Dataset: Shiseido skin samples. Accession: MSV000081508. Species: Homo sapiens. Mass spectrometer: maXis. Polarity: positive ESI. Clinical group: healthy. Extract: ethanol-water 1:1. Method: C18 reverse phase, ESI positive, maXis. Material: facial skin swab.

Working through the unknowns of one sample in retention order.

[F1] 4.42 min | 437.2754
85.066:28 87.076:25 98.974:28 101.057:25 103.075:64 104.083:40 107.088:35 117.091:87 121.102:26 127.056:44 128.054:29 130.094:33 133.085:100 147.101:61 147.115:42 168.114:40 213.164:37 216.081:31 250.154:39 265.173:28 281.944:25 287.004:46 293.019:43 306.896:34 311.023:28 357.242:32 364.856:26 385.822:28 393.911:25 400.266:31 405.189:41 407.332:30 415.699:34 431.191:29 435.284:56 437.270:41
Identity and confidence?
By mass alone: 104.083 C3H10N3O+. No formula scored well. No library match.

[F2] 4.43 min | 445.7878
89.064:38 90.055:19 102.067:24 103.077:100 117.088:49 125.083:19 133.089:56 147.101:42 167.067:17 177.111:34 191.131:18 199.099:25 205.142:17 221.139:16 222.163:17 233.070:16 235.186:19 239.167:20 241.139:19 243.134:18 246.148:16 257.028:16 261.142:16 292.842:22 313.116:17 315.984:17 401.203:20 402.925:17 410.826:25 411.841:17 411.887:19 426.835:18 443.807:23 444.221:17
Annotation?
By mass alone: 103.077 C5H11O2+, 90.055 C3H8NO2+. No formula scored well. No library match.

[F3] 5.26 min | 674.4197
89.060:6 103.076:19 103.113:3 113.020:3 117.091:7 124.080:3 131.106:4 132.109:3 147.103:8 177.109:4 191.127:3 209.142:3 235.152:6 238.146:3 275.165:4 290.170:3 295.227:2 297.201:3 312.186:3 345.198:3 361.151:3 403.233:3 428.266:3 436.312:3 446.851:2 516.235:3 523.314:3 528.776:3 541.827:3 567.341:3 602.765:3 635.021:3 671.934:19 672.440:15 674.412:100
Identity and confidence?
By mass alone: 103.113 C6H15O+, 89.060 C4H9O2+. Often a marker: 89.060 (polyethylene glycol unit); isomers are possible. No formula scored well. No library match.

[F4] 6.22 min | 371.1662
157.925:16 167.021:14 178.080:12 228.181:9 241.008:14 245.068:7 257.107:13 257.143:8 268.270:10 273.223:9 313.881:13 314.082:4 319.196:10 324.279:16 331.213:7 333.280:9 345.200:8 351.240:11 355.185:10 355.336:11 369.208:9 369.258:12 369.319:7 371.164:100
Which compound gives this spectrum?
Best ion formula, uncertain: C25H23O3+. Possibly formed in the source. Much of the strong signal is not assigned to this ion.

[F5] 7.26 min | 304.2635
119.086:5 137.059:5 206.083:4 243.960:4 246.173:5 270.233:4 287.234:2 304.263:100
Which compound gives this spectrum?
Ion formula C18H35NNaO+; adduct and structure open. This ion alone may not settle the call.

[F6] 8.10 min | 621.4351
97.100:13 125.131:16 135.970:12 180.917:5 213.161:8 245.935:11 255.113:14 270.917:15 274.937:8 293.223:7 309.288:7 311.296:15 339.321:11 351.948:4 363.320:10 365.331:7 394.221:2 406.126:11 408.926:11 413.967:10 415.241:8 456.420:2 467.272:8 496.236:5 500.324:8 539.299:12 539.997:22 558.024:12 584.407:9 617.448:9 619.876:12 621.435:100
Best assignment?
By mass alone: 125.131 C9H17+, 97.100 C7H13+. No formula scored well. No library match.

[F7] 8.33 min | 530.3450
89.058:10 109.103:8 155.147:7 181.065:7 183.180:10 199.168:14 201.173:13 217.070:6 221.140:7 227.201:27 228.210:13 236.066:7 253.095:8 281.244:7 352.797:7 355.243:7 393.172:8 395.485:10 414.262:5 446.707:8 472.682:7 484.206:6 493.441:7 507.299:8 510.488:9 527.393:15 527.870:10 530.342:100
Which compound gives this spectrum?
By mass alone: 109.103 C8H13+, 89.058 C4H9O2+. Often a marker: 89.058 (polyethylene glycol unit); isomers are possible. No formula scored well. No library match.

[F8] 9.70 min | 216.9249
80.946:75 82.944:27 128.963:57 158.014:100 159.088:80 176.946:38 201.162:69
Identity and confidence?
Likely inorganic or metal-containing ion. A better scan would help confirm this. Confidence 0.74.
